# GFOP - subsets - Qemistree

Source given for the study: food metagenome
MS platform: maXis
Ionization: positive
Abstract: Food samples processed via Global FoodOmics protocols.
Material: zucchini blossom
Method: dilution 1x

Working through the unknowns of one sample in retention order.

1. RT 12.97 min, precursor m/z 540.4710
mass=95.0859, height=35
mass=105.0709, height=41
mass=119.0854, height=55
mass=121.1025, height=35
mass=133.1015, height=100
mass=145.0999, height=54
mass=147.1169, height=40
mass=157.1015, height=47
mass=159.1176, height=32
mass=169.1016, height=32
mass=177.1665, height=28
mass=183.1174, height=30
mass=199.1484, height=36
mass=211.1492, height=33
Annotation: Fragments with one fitting formula: 169.1016 C13H13+, 159.1176 C12H15+, 157.1015 C12H13+, 147.1169 C11H15+, 133.1015 C10H13+, 119.0854 C9H11+, 95.0859 C7H11+.

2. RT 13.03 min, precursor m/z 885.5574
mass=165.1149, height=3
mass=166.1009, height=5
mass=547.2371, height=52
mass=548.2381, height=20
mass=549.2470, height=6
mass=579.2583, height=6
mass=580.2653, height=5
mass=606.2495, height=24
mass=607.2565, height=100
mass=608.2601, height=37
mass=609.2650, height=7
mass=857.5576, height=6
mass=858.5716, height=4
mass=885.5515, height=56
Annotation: Ion C55H73N4O6+, likely [M+H]+ of C55H72N4O6; structure open.
Ranked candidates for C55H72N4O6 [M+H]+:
  C=CC1=C(C)C2=NC1=CC1=NC(=C(CC)C1=CO)C=c1[nH]c3c(c1C)C(=O)C(C(=O)OC)C=3C1=NC(=C2)C(C)C1CCC(=O)OCC=C(C)CCCC(C)CCCC(C)CCCC(C)C 0.30
  C=CC1=C(C)C2=NC1=CC1=NC(=CC3=NC4=C(C5=NC(=C2)C(C)C5CCC(=O)OCC=C(C)CCCC(C)CCCC(C)CCCC(C)C)C(O)(C(=O)OC)C(=O)C4=C3C)C(CC)=C1C 0.07
  C=CC1=C2C=C3N=C(C=c4[nH]c5c(c4C)C(=O)C(C(=O)OC)C=5C4=NC(=CC(=N2)C1=CO)C(C)C4CCC(=O)OCC=C(C)CCCC(C)CCCC(C)CCCC(C)C)C(CC)=C3C 0.04
  not listed 0.59
Peak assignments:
  885.5515 precursor
  857.5576 C54H73N4O5+ (CO lost)
  607.2565 C35H35N4O6+
  606.2495 C35H34N4O6+•
  579.2583 C34H35N4O5+
  549.2470 C33H33N4O4+
  547.2371 C33H31N4O4+

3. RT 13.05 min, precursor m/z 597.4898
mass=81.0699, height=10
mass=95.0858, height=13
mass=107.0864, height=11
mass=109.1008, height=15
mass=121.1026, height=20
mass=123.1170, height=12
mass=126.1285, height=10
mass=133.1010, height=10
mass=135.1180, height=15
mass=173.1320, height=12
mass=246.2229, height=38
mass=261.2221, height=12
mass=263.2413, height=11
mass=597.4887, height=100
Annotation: Tentative composition C37H66NaO4+. Another ion of the same compound would help confirm this.
Peak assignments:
  597.4887 precursor
  261.2221 C18H29O+
  173.1320 C13H17+
  133.1010 C10H13+
  123.1170 C9H15+
  109.1008 C8H13+
  107.0864 C8H11+
  95.0858 C7H11+
  81.0699 C6H9+

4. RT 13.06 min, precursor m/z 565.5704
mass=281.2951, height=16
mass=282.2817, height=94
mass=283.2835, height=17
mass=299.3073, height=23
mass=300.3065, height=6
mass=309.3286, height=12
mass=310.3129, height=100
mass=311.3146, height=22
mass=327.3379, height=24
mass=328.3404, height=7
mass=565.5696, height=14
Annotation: Composition C36H73N2O2+; not identified further. A better scan would help confirm this.

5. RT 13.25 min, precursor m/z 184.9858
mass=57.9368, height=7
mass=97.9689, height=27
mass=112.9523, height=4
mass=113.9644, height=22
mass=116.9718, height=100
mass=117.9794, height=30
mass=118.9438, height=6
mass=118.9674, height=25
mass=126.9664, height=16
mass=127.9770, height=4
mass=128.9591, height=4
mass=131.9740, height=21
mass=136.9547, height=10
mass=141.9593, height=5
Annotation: Reads as inorganic or metal-containing ion.

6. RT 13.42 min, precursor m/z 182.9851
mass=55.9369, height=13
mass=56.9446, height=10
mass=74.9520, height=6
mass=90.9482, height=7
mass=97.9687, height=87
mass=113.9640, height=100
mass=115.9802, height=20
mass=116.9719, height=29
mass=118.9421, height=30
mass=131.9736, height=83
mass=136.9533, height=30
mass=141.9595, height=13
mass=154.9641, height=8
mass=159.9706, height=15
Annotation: Reads as inorganic or metal-containing ion.
